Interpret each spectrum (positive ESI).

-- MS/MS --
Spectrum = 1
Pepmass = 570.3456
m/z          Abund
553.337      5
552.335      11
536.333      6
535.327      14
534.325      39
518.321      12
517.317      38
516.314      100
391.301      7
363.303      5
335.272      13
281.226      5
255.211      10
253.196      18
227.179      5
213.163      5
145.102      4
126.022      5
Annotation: Best ion formula, uncertain: C30H52NO7S+. Another ion of the same compound would help confirm this. Retention time: 6.6 min.

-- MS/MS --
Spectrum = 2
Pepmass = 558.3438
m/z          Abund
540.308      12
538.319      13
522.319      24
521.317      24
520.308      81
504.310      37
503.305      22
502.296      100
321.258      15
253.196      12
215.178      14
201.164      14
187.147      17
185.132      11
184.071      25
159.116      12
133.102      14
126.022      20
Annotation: Best ion formula, uncertain: C29H52NO7S+. Retention time: 6.5 min.

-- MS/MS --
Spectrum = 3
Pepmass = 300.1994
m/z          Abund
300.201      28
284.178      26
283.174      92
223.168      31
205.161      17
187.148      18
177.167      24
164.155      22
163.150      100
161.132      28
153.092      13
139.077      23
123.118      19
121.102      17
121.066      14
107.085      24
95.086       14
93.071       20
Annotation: The ion is C16H30NO2S+. A better scan would help confirm this. Retention time: 6.6 min.
Peak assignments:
93.071: C7H9+
95.086: C7H11+
107.085: C8H11+
121.066: C8H9O+
121.102: C9H13+
123.118: C9H15+
153.092: C9H13O2+
163.150: C12H19+
283.174: C16H27O2S+ loss of NH3
300.201: precursor

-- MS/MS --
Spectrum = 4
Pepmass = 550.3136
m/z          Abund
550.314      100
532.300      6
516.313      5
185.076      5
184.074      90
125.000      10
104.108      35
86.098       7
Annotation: C26H49NO9P+; most likely C26H48NO9P as [M+H]+. No structure assigned. Likely class: Glycerophospholipids. Retention time: 6.6 min.
Peak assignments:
86.098: C5H12N+
104.108: C5H14NO+
125.000: C2H6O4P+
184.074: C5H15NO4P+
550.314: precursor

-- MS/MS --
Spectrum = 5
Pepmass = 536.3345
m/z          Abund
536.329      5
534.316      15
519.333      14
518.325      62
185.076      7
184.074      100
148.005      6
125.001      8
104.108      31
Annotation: C26H51NO8P+; most likely C26H50NO8P as [M+H]+. No structure assigned. Likely class: Glycerophospholipids. Retention time: 6.8 min.
Peak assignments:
104.108: C5H14NO+
125.001: C2H6O4P+
184.074: C5H15NO4P+
518.325: C26H49NO7P+ loss of H2O

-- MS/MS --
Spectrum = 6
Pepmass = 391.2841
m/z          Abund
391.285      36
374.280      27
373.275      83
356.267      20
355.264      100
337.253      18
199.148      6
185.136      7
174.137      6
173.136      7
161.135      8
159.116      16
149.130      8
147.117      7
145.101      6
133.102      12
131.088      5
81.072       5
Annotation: The ion is C24H39O4+. A better scan would help confirm this. Retention time: 6.4 min.
Peak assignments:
133.102: C10H13+
147.117: C11H15+
337.253: C24H33O+ loss of 3 H2O
355.264: C24H35O2+ loss of 2 H2O
373.275: C24H37O3+ loss of H2O
391.285: precursor

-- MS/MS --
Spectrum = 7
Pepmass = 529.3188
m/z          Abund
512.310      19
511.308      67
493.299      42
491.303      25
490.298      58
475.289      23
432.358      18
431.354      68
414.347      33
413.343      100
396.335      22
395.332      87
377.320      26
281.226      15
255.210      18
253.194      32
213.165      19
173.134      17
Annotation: The ion is C28H49O7S+. Retention time: 6.6 min.

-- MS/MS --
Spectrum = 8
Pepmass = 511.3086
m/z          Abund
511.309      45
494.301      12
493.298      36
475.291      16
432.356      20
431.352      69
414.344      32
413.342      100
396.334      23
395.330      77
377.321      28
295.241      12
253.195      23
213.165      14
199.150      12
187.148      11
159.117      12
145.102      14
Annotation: The ion is C28H47O6S+. Another ion of the same compound would help confirm this. Retention time: 6.7 min.

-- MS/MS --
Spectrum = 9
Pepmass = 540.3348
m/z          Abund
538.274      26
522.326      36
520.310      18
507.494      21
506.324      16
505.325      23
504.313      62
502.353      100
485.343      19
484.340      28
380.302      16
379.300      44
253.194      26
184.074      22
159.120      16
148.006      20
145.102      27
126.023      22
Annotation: Best ion formula, uncertain: C29H50NO6S+. Retention time: 6.5 min.

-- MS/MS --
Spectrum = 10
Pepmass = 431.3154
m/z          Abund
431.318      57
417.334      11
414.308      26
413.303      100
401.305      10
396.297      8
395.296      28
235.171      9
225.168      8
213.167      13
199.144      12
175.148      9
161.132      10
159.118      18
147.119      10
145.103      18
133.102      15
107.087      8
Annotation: The ion is C27H43O4+. Retention time: 6.3 min.

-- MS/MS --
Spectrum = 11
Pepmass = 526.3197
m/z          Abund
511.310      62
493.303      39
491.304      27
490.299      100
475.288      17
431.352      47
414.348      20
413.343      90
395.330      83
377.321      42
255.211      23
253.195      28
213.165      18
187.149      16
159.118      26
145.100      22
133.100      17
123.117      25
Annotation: The ion is C28H48NO6S+. A better scan would help confirm this. Retention time: 6.6 min.

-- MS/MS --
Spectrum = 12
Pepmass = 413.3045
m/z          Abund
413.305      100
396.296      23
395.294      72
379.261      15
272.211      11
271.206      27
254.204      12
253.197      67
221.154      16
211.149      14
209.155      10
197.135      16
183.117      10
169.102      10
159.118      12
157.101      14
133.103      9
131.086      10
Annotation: C27H41O3+; most likely C27H40O3 as [M+H]+. No structure assigned. Likely class: Steroids and steroid derivatives. Retention time: 6.6 min.
Ranked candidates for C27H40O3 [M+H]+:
Episceptrumgenin, C=C1CCC2(OC1)OC1CC3C4CC=C5CC(O)CCC5(C)C4CCC3(C)C1C2C 0.22
Calcipotriol, C=C1C(=CC=C2CCCC3(C)C2CCC3C(C)C=CC(O)C2CC2)CC(O)CC1O 0.15
C=C1CCC2(OC1)OC1CC3C4CC=C5CCCC(O)C5(C)C4CCC3(C)C1C2C 0.14
not listed 0.49
Peak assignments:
131.086: C10H11+
133.103: C10H13+
157.101: C12H13+
159.118: C12H15+
169.102: C13H13+
209.155: C13H21O2+
211.149: C16H19+
221.154: C14H21O2+
253.197: C19H25+
254.204: C19H26+•
271.206: C19H27O+
413.305: precursor

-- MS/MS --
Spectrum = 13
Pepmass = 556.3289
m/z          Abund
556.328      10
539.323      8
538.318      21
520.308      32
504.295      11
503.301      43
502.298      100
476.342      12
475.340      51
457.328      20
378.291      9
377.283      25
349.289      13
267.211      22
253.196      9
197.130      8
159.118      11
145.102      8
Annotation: Neutral losses: 3 H2O to 502.298. By mass alone: 159.118 C12H15+, 145.102 C11H13+. No formula scored well. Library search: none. Retention time: 6.4 min.

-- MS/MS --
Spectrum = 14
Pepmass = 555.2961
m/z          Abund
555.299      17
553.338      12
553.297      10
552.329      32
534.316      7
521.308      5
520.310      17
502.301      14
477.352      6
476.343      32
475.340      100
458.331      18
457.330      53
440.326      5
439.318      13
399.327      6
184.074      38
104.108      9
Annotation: Neutral losses: SO3 to 475.340. By mass alone: 104.108 C5H14NO+. No formula scored well. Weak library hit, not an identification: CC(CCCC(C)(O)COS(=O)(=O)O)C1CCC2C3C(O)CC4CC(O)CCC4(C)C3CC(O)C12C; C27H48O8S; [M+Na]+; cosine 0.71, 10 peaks. Retention time: 6.4 min.

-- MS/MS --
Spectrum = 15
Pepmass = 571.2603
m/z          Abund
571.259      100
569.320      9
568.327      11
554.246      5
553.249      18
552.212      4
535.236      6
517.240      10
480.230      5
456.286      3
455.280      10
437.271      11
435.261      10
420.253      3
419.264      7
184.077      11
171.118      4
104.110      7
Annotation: By mass alone: 171.118 C13H15+. No formula scored well. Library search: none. Retention time: 6.4 min.

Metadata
Species: Mus musculus
Instrument: maXis 4G
Preparation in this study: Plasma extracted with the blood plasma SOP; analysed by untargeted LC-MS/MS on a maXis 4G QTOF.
Group: germ-free mouse
Study: Nobel twin study blood plasma
Tags: blood, serum, twins, NAFLD, Cirrhosis
MassIVE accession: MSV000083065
